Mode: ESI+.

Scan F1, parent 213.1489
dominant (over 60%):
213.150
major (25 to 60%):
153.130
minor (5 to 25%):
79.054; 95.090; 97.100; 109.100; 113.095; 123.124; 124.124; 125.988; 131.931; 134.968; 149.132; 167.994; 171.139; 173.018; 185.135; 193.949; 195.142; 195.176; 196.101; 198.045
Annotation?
The ion is C12H21O3+. tR 5.0 min.

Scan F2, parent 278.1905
dominant (over 60%):
278.191 [precursor]
minor (5 to 25%):
91.053 [C7H7+]; 105.071 [C8H9+]; 117.070 [C9H9+]; 191.084; 203.084; 205.100; 218.108 [C17H14+•]; 233.133 [C18H17+ (C2H7N lost)]; 234.137
trace (up to 5%):
115.055 [C9H7+]; 141.069 [C11H9+]; 155.087; 178.079; 179.082; 180.089; 189.073; 192.091; 202.078; 204.091; 215.086; 217.102
Annotation?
Tentative composition C20H24N+. A better scan would help confirm this. Confidence 0.77. tR 5.1 min.

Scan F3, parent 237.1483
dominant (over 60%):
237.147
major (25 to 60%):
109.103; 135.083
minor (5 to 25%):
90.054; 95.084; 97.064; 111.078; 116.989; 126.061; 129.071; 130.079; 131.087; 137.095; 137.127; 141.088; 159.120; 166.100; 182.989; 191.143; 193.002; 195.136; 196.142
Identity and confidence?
Neutral losses: CH2O2 to 191.143. tR 5.2 min.

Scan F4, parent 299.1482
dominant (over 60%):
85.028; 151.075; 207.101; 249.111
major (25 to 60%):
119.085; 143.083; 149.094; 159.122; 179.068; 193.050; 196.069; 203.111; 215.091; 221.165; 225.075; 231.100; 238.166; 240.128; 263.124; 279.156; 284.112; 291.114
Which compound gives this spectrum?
Neutral losses: C6H12O6 to 119.085. Low-mass fragments fit 119.085 C9H11+, 85.028 C4H5O2+. tR 4.9 min.

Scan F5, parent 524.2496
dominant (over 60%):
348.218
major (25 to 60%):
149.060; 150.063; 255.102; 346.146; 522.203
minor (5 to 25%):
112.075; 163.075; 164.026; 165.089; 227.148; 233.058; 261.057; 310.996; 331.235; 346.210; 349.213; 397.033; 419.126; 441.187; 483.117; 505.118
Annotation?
Neutral losses: C6H8O6 to 348.218. tR 4.6 min.

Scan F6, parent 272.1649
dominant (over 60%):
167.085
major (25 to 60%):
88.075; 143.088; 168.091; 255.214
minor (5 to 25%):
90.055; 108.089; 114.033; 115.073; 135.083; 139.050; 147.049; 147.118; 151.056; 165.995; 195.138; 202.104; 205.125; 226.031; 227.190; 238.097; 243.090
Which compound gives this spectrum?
The ion is C17H22NO2+. A better scan would help confirm this. Some main peaks are unassigned, so the spectrum may be mixed. tR 4.7 min.

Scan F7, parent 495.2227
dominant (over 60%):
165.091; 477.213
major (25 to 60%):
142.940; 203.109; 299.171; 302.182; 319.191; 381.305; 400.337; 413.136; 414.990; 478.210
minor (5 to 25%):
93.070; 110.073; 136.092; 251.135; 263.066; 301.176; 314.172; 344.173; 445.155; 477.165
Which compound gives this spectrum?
Tentative composition C25H35O10+. Some main peaks are unassigned, so the spectrum may be mixed. tR 5.2 min.

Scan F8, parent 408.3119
dominant (over 60%):
354.278
major (25 to 60%):
159.115; 185.129; 337.252 [C24H33O+ (H9NO3 lost)]; 372.290 [C24H38NO2+ (2 H2O lost)]
minor (5 to 25%):
121.100; 131.076; 135.118; 170.068; 189.130; 198.974; 199.148 [C15H19+]; 209.132 [C16H17+]; 225.164; 226.102; 229.083; 235.062; 246.187; 355.275; 372.254; 387.130; 408.316
Identity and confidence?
Likely formula C24H41NO4 ([M+H]+, ion C24H42NO4+). Likely class: Steroids and steroid derivatives. Confidence 0.77. tR 5.0 min.
Possible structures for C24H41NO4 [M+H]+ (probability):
39% CC(CCC(N)=O)C1CCC2C3C(O)CC4CC(O)CCC4(C)C3CC(O)C12C
61% not listed

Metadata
Organism: Homo sapiens
Mass spectrometer: maXis 4G
Preparation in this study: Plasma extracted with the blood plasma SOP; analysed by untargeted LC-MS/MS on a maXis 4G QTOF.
Material: blood plasma
Clinical group: healthy
Dataset: Nobel twin study blood plasma
Accession: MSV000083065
